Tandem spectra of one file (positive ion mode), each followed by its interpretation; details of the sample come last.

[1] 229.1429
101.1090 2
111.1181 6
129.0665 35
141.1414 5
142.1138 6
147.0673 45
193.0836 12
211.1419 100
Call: Ion formula probably C12H21O4+. This scan alone may not settle the call. Much of the strong signal is not assigned to this ion. Elutes at 298 s.

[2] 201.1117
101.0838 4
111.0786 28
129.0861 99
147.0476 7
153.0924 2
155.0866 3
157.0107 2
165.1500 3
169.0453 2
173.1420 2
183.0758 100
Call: Ion formula probably C10H17O4+. This scan alone may not settle the call. Much of the strong signal is not assigned to this ion. Elutes at 299 s.

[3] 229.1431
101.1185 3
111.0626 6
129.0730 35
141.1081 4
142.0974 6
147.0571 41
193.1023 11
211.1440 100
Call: Ion formula probably C12H21O4+. This scan alone may not settle the call. Much of the strong signal is not assigned to this ion. Elutes at 300 s.

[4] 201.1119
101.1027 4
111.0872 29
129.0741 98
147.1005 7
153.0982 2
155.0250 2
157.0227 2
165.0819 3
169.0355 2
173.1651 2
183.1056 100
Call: Ion formula probably C10H17O4+. This scan alone may not settle the call. Much of the strong signal is not assigned to this ion. Elutes at 300 s.

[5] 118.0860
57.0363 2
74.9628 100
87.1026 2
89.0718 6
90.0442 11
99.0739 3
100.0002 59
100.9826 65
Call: Ion formula probably C5H12NO2+. This scan alone may not settle the call. Much of the strong signal is not assigned to this ion. Elutes at 300 s.

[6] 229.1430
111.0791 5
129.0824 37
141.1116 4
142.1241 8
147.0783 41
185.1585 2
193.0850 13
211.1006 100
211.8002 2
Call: Ion formula probably C12H21O4+. This scan alone may not settle the call. Much of the strong signal is not assigned to this ion. Elutes at 301 s.

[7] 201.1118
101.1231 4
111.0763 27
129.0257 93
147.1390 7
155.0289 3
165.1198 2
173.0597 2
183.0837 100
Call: Ion formula probably C10H17O4+. This scan alone may not settle the call. Much of the strong signal is not assigned to this ion. Elutes at 301 s.

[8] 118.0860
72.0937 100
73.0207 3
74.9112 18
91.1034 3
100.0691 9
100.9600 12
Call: Composition C5H12NO2+; not identified further. Elutes at 301 s.

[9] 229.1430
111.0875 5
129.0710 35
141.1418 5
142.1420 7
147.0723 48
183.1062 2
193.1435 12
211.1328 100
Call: Ion formula probably C12H21O4+. This scan alone may not settle the call. Elutes at 302 s.
Assigned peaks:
- 129.0710 = C10H9+
- 211.1328 = C12H19O3+ loss of H2O

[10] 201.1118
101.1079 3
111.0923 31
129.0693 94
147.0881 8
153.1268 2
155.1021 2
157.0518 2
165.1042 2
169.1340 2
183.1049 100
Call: Ion formula probably C10H17O4+. This scan alone may not settle the call. Elutes at 302 s.

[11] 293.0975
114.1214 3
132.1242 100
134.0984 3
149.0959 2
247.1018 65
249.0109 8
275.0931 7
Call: Ion formula probably C10H17N2O8+. This ion alone may not settle the call. Elutes at 302 s.

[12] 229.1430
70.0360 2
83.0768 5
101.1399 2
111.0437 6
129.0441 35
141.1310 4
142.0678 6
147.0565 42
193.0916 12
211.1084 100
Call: Composition C12H21O4+; not identified further. This scan alone may not settle the call. Much of the strong signal is not assigned to this ion. Elutes at 303 s.

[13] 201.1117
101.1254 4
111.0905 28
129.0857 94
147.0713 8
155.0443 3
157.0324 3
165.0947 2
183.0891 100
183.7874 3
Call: Ion formula probably C10H17O4+. This scan alone may not settle the call. Much of the strong signal is not assigned to this ion. Elutes at 303 s.

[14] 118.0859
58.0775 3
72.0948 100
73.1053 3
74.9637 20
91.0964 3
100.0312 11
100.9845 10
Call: Ion formula probably C5H12NO2+. Elutes at 303 s.

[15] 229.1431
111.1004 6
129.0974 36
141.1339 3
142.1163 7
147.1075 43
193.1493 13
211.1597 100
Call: Ion formula probably C12H21O4+. This scan alone may not settle the call. Much of the strong signal is not assigned to this ion. Elutes at 304 s.

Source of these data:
Organism or sample type: Homo sapiens
Acquired on: LTQ Orbitrap Velos (Thermo Scientific)
Run details: material: maternal plasma
Data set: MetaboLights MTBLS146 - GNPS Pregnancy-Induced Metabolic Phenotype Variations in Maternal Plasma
